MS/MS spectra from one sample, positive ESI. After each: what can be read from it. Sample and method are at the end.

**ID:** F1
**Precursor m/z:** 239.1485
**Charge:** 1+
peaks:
89.0602; 100 [C4H9O2+]
90.9771; 12
133.0859; 39 [C6H13O3+]
133.1009; 11
161.0963; 11
175.1121; 11
179.1061; 11
193.1216; 10
221.1165; 15
239.1487; 9 [C10H23O6+ (precursor)]
//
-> Tentatively pentaethylene glycol, OCCOCCOCCOCCOCCO or a related isomer (C10H22O6, [M+H]+). Class: Organooxygen compounds. Confidence 0.62. RT 0.5 min.
Structure candidates for C10H22O6 [M+H]+, most likely first: pentaethylene glycol, OCCOCCOCCOCCOCCO, p=43% | something else, p=57%

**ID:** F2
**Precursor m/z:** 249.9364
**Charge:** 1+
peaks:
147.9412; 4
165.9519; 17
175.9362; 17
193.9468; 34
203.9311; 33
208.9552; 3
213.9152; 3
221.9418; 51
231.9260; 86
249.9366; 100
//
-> Reads as inorganic or metal-containing ion. Confidence 0.80. RT 0.5 min.

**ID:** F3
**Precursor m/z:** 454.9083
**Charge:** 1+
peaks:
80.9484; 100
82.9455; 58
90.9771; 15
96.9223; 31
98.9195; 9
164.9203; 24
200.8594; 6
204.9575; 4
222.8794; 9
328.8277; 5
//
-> Reads as inorganic or metal-containing ion. Confidence 0.80. RT 0.6 min.

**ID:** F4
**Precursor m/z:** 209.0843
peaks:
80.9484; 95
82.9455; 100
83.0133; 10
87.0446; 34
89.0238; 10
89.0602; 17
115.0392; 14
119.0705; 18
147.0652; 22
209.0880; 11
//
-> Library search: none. Formula: undetermined. Small ions: 119.0705 C5H11O3+, 89.0602 C4H9O2+, 89.0238 C3H5O3+, 87.0446 C4H7O2+. Commonly read as 89.0602 (polyethylene glycol unit), though other structures fit. RT 0.7 min.

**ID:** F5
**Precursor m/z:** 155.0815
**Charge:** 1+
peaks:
95.0607; 7 [C5H7N2+]
98.0969; 13
100.0248; 12
110.0967; 9
113.9639; 11
137.0709; 10 [C7H9N2O+]
138.0550; 22 [C7H8NO2+]
138.0913; 19
141.0658; 39 [C6H9N2O2+]
155.0814; 100 [C7H11N2O2+ (precursor)]
//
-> Ion C7H11N2O2+, likely [M+H]+ of C7H10N2O2; structure open. Confidence 0.79. RT 0.8 min.

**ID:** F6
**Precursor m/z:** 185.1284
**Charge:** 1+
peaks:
84.9602; 33
98.0604; 9 [C5H8NO+]
100.0761; 7 [C5H10NO+]
102.9706; 8
120.9810; 4
125.1074; 26 [C7H13N2+]
126.0914; 100 [C7H12NO+]
143.1178; 13 [C7H15N2O+]
143.9967; 8
185.1283; 19 [C9H17N2O2+ (precursor)]
//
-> Ion C9H17N2O2+, likely [M+H]+ of C9H16N2O2; structure open. Confidence 0.87. RT 2.2 min.
Structure candidates for C9H16N2O2 [M+H]+, most likely first: N-[3-(2-oxopyrrolidin-1-yl)propyl]acetamide, CC(=O)NCCCN1CCCC1=O, p=51% | something else, p=49%

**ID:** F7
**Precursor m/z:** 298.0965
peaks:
87.0446; 9 [C4H7O2+]
89.0601; 6
103.0393; 10 [C4H7O3+]
121.0861; 4
131.0703; 4 [C6H11O3+]
133.0859; 7
136.0617; 100 [C5H6N5+]
207.1226; 8
235.1173; 4
253.1282; 15
//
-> Tentatively 5'-methylthioadenosine, CSCC1OC(n2cnc3c(N)ncnc32)C(O)C1O (C11H15N5O3S, [M+H]+). Class: 5'-deoxyribonucleosides. Confidence 0.64. RT 2.5 min.
Structure candidates for C11H15N5O3S [M+H]+, most likely first: 5'-methylthioadenosine, CSCC1OC(n2cnc3c(N)ncnc32)C(O)C1O, p=64% | CSCC1OCC(O)(n2cnc3c(N)ncnc32)C1O, p=4% | something else, p=32%

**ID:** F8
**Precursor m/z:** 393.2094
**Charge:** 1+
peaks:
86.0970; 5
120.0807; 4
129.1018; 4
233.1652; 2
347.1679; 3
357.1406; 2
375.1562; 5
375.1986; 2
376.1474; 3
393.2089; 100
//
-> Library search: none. Formula: undetermined. Mass differences fit C2H6O to 347.1679. Small ions: 120.0807 C8H10N+, 86.0970 C5H12N+. Commonly read as 120.0807 (phenylalanine immonium), 86.0970 (leucine or isoleucine immonium), though other structures fit. RT 3.2 min.

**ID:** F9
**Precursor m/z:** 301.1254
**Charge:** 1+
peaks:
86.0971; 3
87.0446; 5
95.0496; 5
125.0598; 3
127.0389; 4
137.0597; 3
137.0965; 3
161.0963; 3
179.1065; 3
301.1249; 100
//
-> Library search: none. Formula: undetermined. Small ions: 137.0965 C9H13O+, 125.0598 C7H9O2+, 95.0496 C6H7O+, 87.0446 C4H7O2+, 86.0971 C5H12N+. Commonly read as 86.0971 (leucine or isoleucine immonium), though other structures fit. RT 3.8 min.

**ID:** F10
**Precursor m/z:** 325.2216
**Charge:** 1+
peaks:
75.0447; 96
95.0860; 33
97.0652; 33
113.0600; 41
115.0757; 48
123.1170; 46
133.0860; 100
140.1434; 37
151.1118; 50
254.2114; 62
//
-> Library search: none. Formula: undetermined. Small ions: 151.1118 C10H15O+, 140.1434 C9H18N+, 133.0860 C6H13O3+, 123.1170 C9H15+, 115.0757 C6H11O2+, 113.0600 C6H9O2+, 97.0652 C6H9O+, 95.0860 C7H11+, 75.0447 C3H7O2+. Commonly read as 133.0860 (polyethylene glycol unit), though other structures fit. RT 4.5 min.

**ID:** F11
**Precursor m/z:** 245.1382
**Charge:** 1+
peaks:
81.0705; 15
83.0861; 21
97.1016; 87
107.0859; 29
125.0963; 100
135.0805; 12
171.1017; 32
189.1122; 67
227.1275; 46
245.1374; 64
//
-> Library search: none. Formula: undetermined. Mass differences fit H2O to 227.1275, C6H10O5 to 83.0861. Small ions: 171.1017 C9H15O3+, 125.0963 C8H13O+, 107.0859 C8H11+, 97.1016 C7H13+, 83.0861 C6H11+, 81.0705 C6H9+. RT 4.9 min.

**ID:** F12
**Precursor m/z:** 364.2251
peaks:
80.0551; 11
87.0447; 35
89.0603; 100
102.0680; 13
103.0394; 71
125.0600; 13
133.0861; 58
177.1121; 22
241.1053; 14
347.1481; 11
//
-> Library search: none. Formula: undetermined. Small ions: 133.0861 C6H13O3+, 125.0600 C7H9O2+, 103.0394 C4H7O3+, 89.0603 C4H9O2+, 87.0447 C4H7O2+. Commonly read as 133.0861 (polyethylene glycol unit), 89.0603 (polyethylene glycol unit), though other structures fit. RT 4.9 min.

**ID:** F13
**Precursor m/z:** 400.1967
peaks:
75.0447; 42 [C3H7O2+]
89.0602; 59 [C4H9O2+]
115.0756; 50 [C6H11O2+]
117.0913; 56 [C6H13O2+]
133.0860; 100 [C6H13O3+]
173.1176; 38 [C9H17O3+]
191.1274; 39 [C9H19O4+]
347.1492; 39 [C19H23O6+]
365.1599; 55 [C19H25O7+]
383.2635; 50
//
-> Ion C19H30NO8+, likely [M+NH4]+ of C19H26O8; structure open. A better scan would help confirm this. Confidence 0.84. RT 5.2 min.

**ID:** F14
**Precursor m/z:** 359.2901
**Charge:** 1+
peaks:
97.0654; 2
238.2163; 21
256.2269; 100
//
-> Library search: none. Candidate ion formulas, none certain: C19H39N2O4+ (score 0.88, explains 88%). Top candidate: [M+H]+ of C19H38N2O4. Assuming C19H39N2O4+: fragment formulas: 256.2269 C15H30NO2+, 238.2163 C15H28NO+. RT 5.6 min.

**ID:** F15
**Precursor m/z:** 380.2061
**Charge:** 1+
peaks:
87.0445; 40 [C4H7O2+]
155.0701; 29 [C8H11O3+]
299.1642; 46 [C19H23O3+]
317.1750; 38 [C19H25O4+]
327.1593; 47 [C20H23O4+]
345.1312; 32
345.1690; 100
363.1429; 57
363.1806; 94 [C20H27O6+]
380.2070; 71 [C20H30NO6+ (precursor)]
//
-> Ion C20H30NO6+, likely [M+NH4]+ of C20H26O6; structure open. Confidence 0.94. RT 6.1 min.

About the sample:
Source given for the study: environmental samples
Acquired on: Q Exactive
Preparation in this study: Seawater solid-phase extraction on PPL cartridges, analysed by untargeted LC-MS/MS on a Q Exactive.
Extract: PPL solid-phase extraction
Material: coastal sea water DOM
Project: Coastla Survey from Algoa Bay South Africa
